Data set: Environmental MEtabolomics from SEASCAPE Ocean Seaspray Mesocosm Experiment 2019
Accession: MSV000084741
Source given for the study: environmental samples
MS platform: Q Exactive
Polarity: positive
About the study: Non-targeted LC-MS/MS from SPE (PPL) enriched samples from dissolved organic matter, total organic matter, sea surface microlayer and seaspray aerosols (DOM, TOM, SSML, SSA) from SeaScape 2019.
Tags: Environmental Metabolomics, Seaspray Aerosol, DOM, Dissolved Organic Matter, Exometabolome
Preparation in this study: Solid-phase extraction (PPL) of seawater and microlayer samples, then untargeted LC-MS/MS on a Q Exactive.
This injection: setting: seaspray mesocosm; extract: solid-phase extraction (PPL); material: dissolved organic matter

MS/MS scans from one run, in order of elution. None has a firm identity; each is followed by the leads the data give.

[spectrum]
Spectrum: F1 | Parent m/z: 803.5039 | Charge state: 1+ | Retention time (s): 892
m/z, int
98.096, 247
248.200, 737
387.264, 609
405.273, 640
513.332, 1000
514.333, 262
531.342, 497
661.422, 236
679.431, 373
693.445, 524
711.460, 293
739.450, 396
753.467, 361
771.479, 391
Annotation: Mass differences fit CH4O to 771.479. Fragments with one fitting formula: 98.096 C6H12N+. No confident formula. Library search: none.

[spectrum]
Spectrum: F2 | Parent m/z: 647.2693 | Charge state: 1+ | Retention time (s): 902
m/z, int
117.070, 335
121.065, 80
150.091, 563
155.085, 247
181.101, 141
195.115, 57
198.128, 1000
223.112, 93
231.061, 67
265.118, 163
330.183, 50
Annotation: Fragments with one fitting formula: 155.085 C12H11+, 150.091 C9H12NO+, 121.065 C8H9O+, 117.070 C9H9+. No confident formula. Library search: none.

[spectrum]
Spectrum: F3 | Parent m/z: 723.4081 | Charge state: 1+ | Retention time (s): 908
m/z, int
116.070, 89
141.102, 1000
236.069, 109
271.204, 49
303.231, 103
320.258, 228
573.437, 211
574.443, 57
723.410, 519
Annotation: Fragments with one fitting formula: 141.102 C7H13N2O+, 116.070 C5H10NO2+. No confident formula. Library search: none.

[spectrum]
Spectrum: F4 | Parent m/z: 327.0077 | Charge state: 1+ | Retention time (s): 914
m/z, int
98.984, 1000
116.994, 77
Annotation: C9H19Cl3O4P+; most likely C9H18Cl3O4P as [M+H]+. No structure assigned. A better scan would help confirm this. Estimated probability 0.76.
Possible structures for C9H18Cl3O4P [M+H]+ (probability): Tris(1-chloro-2-propyl)phosphate, CC(CCl)OP(=O)(OC(C)CCl)OC(C)CCl 0.10; Tris(2-chloropropyl) phosphate, CC(Cl)COP(=O)(OCC(C)Cl)OCC(C)Cl 0.04; other 0.86

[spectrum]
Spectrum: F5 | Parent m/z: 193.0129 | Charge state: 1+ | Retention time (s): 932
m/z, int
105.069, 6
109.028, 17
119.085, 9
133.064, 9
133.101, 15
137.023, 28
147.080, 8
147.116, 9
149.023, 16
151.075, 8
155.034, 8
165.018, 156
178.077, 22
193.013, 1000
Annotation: C9H5O5+; most likely C9H4O5 as [M+H]+. No structure assigned. Estimated probability 0.79.
Annotated peaks: 193.013 precursor; 165.018 C8H5O4+ loss of CO; 149.023 C8H5O3+ loss of CO2; 137.023 C7H5O3+ loss of C2O2; 109.028 C6H5O2+ loss of C3O3

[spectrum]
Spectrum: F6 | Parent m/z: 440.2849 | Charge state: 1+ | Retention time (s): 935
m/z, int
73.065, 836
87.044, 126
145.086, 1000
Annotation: C20H42NO9+; most likely C20H38O9 as [M+NH4]+. No structure assigned. Estimated probability 0.79.
Annotated peaks: 145.086 C7H13O3+; 87.044 C4H7O2+; 73.065 C4H9O+

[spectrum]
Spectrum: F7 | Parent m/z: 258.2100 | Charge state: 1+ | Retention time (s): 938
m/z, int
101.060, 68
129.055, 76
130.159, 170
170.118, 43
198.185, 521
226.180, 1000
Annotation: No confident formula. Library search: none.

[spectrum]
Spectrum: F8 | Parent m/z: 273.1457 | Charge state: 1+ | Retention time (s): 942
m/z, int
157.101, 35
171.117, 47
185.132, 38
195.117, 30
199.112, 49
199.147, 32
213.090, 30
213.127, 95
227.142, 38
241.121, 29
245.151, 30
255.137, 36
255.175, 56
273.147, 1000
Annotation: C15H22NaO3+; most likely C15H22O3 as [M+Na]+. No structure assigned. Estimated probability 0.78.
Annotated peaks: 273.147 precursor; 245.151 C14H22NaO2+ loss of CO; 213.127 C15H17O+ loss of H5NaO2; 199.147 C15H19+ loss of H3NaO3; 199.112 C14H15O+ loss of CH7NaO2; 195.117 C15H15+ loss of H7NaO3; 185.132 C14H17+ loss of CH5NaO3; 171.117 C13H15+; 157.101 C12H13+

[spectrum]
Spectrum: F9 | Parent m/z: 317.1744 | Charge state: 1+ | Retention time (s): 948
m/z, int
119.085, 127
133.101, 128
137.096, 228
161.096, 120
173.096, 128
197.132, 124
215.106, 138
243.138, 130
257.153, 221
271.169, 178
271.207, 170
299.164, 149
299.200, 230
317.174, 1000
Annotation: The ion is C19H25O4+. Estimated probability 0.99.
Annotated peaks: 317.174 precursor; 299.164 C19H23O3+ loss of H2O; 271.169 C18H23O2+ loss of CH2O2; 257.153 C17H21O2+ loss of C2H4O2; 243.138 C16H19O2+ loss of C3H6O2; 215.106 C14H15O2+; 197.132 C15H17+; 173.096 C12H13O+; 161.096 C11H13O+; 137.096 C9H13O+; 133.101 C10H13+; 119.085 C9H11+
Possible structures for C19H24O4 [M+H]+ (probability): gibberellin A9, C=C1CC23CC1CCC2C12CCCC(C)(C(=O)O1)C2C3C(=O)O 0.07; CC12CCC3C(CC(=O)C4=CC(=O)CCC43C)C1CC(=O)OC2 0.05; other 0.88

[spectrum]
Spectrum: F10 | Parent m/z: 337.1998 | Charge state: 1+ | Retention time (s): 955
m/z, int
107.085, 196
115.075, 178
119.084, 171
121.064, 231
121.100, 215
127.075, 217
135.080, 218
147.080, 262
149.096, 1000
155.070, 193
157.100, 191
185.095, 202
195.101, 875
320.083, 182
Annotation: Ion formula probably C19H29O5+. A better scan would help confirm this. Estimated probability 0.85.
Annotated peaks: 195.101 C11H15O3+; 157.100 C12H13+; 155.070 C8H11O3+; 149.096 C10H13O+; 147.080 C10H11O+; 135.080 C9H11O+; 127.075 C7H11O2+; 121.100 C9H13+; 121.064 C8H9O+; 119.084 C9H11+; 115.075 C6H11O2+; 107.085 C8H11+

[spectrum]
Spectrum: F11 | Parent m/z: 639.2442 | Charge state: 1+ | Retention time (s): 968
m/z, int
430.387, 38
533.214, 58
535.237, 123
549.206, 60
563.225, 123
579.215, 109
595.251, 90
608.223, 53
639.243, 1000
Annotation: Ion formula probably C35H35N4O8+.

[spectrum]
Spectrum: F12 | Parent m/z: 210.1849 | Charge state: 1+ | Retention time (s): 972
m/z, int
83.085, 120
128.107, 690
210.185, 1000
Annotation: C13H24NO+; most likely C13H23NO as [M+H]+. No structure assigned. Estimated probability 0.89.
Annotated peaks: 210.185 precursor; 128.107 C7H14NO+ loss of C6H10; 83.085 C6H11+
Possible structures for C13H23NO [M+H]+ (probability): N,N-dicyclohexylformamide, O=CN(C1CCCCC1)C1CCCCC1 0.08; N-cyclohexylcyclohexanecarboxamide, O=C(NC1CCCCC1)C1CCCCC1 0.07; other 0.85

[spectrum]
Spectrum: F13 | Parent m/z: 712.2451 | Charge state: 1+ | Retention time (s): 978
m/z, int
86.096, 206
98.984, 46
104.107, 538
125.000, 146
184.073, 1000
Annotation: Fragments with one fitting formula: 104.107 C5H14NO+, 86.096 C5H12N+. Commonly read as 104.107 (choline), though other structures fit. No confident formula. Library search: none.

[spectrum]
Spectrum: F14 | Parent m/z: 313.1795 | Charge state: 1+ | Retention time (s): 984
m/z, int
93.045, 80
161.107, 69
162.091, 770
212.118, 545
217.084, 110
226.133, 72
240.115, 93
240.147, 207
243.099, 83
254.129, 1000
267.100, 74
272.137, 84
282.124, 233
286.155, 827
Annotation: The ion is C20H25O3+. A better scan would help confirm this.

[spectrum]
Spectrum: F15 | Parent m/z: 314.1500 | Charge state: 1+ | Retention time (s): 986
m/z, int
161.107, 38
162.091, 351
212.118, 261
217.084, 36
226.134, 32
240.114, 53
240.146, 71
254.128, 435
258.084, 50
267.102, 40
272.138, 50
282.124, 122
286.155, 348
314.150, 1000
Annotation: C17H20N3O3+; most likely C17H19N3O3 as [M+H]+. No structure assigned. Estimated probability 0.76.
Annotated peaks: 314.150 precursor; 286.155 C16H20N3O2+ loss of CO; 282.124 C16H16N3O2+ loss of CH4O; 272.138 C15H18N3O2+ loss of C2H2O; 254.128 C15H16N3O+ loss of C2H4O2; 240.114 C16H16O2+•; 226.134 C14H16N3+ loss of C3H4O3; 212.118 C13H14N3+; 162.091 C10H12NO+; 161.107 C10H13N2+

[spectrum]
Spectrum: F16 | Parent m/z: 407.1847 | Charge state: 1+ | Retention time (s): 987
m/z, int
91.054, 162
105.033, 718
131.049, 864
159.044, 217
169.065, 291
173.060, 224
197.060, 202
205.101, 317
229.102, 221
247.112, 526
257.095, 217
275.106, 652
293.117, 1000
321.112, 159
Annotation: C25H27O5+; most likely C25H26O5 as [M+H]+. No structure assigned. Estimated probability 0.77.
Annotated peaks: 321.112 C20H17O4+ loss of C5H10O; 293.117 C19H17O3+; 275.106 C19H15O2+; 257.095 C19H13O+; 247.112 C18H15O+; 229.102 C18H13+; 205.101 C16H13+; 197.060 C13H9O2+; 173.060 C11H9O2+; 169.065 C12H9O+; 159.044 C10H7O2+; 131.049 C9H7O+; 105.033 C7H5O+; 91.054 C7H7+

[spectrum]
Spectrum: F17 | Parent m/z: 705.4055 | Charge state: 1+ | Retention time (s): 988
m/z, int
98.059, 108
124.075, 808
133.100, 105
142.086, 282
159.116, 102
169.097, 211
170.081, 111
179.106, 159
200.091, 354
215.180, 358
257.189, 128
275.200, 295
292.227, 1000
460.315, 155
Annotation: Fragments with one fitting formula: 170.081 C8H12NO3+, 169.097 C8H13N2O2+, 159.116 C12H15+, 142.086 C7H12NO2+, 124.075 C7H10NO+. No confident formula. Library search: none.

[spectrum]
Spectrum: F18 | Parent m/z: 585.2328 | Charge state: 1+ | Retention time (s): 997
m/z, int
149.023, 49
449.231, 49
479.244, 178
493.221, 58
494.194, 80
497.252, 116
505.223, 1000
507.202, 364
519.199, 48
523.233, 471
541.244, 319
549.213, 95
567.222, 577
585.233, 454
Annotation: Ion formula probably C32H33N4O7+. Estimated probability 0.51.
Annotated peaks: 585.233 precursor; 567.222 C32H31N4O6+ loss of H2O; 549.213 C32H29N4O5+ loss of 2 H2O; 541.244 C31H33N4O5+ loss of CO2; 523.233 C31H31N4O4+ loss of CH2O3; 507.202 C30H27N4O4+ loss of C2H6O3; 505.223 C31H29N4O3+ loss of CH4O4; 497.252 C30H33N4O3+ loss of C2O4; 479.244 C30H31N4O2+; 149.023 C8H5O3+

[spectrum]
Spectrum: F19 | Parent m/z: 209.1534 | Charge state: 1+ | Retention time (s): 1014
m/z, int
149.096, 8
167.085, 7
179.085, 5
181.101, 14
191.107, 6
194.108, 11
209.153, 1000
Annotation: The ion is C13H21O2+. A better scan would help confirm this.

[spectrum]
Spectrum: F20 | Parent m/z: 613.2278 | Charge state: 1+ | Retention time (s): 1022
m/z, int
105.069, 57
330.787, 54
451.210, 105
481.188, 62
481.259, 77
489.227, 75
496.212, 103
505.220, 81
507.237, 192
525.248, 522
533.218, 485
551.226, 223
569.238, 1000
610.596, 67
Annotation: Mass differences fit CO2 to 569.238. Fragments with one fitting formula: 105.069 C8H9+. Tentative formulas, best first: C30H39ClN2NaO8+ (score 0.10, explains 92%). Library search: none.

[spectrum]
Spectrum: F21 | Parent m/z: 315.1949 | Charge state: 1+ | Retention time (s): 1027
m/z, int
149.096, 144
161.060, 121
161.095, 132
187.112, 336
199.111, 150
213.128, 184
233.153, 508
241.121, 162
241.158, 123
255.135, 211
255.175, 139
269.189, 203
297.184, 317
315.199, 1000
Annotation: Mass differences fit H2O to 297.184, CH2O2 to 269.189, C2H4O2 to 255.175. Fragments with one fitting formula: 149.096 C10H13O+. No confident formula. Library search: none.

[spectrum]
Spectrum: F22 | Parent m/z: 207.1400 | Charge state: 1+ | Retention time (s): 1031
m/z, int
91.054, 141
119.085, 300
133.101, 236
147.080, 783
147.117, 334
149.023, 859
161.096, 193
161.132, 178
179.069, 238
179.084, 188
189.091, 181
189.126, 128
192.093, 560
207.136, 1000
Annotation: No confident formula. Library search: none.

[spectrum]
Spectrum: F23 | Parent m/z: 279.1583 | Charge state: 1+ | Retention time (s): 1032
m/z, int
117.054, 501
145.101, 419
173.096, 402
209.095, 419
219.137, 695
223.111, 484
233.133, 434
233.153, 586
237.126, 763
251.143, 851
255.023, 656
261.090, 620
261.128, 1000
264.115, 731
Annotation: The ion is C16H23O4+. Estimated probability 0.93.
Annotated peaks: 233.153 C15H21O2+ loss of CH2O2; 219.137 C14H19O2+ loss of C2H4O2; 209.095 C15H13O+ loss of CH10O3; 173.096 C12H13O+; 145.101 C11H13+; 117.054 C5H9O3+

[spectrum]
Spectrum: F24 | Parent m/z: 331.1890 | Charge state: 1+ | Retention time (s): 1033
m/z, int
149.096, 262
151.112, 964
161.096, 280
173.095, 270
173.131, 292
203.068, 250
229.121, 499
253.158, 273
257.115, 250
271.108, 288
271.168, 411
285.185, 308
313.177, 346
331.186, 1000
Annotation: Ion formula probably C20H27O4+. Estimated probability 0.83.
Annotated peaks: 331.186 precursor; 285.185 C19H25O2+ loss of CH2O2; 271.168 C18H23O2+ loss of C2H4O2; 253.158 C18H21O+ loss of C2H6O3; 173.131 C13H17+; 173.095 C12H13O+; 161.096 C11H13O+; 151.112 C10H15O+; 149.096 C10H13O+

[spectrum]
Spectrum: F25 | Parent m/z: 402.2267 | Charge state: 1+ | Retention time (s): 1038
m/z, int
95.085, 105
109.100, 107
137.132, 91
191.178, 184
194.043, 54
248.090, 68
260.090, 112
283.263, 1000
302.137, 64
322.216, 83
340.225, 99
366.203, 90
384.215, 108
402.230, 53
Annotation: Mass differences fit H2O to 384.215. Fragments with one fitting formula: 137.132 C10H17+. No confident formula. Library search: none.

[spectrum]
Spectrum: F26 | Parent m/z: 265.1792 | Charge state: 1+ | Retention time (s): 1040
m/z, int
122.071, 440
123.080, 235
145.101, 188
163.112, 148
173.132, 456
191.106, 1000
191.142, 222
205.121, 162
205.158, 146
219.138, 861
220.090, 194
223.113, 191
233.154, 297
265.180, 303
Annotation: C16H25O3+; most likely C16H24O3 as [M+H]+. No structure assigned. Estimated probability 0.84.
Annotated peaks: 265.180 precursor; 233.154 C15H21O2+ loss of CH4O; 219.138 C14H19O2+ loss of C2H6O; 205.158 C14H21O+ loss of C2H4O2; 205.121 C13H17O2+ loss of C3H8O; 191.142 C13H19O+ loss of C3H6O2; 191.106 C12H15O2+ loss of C4H10O; 173.132 C13H17+ loss of C3H8O3; 163.112 C11H15O+; 145.101 C11H13+; 123.080 C8H11O+

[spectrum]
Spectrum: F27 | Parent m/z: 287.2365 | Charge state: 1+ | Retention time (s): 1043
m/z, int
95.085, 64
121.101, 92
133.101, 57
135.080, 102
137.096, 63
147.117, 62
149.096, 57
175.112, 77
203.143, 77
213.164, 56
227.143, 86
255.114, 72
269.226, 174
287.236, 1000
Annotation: Tentatively the lipid FA 20:4 (C20H32O2, [M+H-H2O]+). Estimated probability 0.50.
Annotated peaks: 287.236 precursor; 269.226 C20H29+ loss of H2O; 213.164 C16H21+ loss of C4H10O; 203.143 C14H19O+ loss of C6H12; 175.112 C12H15O+; 149.096 C10H13O+; 147.117 C11H15+; 137.096 C9H13O+; 135.080 C9H11O+; 133.101 C10H13+; 121.101 C9H13+; 95.085 C7H11+

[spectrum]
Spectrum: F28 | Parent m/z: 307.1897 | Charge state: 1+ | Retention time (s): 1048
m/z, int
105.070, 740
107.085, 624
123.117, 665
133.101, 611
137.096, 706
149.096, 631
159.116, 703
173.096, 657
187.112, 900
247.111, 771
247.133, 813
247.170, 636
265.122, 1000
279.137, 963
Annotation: Ion formula probably C18H27O4+. Estimated probability 0.83.
Annotated peaks: 247.170 C16H23O2+ loss of C2H4O2; 247.133 C15H19O3+ loss of C3H8O; 187.112 C13H15O+; 173.096 C12H13O+; 159.116 C12H15+; 149.096 C10H13O+; 137.096 C9H13O+; 133.101 C10H13+; 123.117 C9H15+; 107.085 C8H11+; 105.070 C8H9+

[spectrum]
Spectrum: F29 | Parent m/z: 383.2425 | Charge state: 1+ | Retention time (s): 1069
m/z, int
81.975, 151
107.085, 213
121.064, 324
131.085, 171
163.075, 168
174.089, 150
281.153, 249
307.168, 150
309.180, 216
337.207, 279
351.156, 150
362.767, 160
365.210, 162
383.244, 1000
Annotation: Ion formula probably C21H35O6+. A better scan would help confirm this.
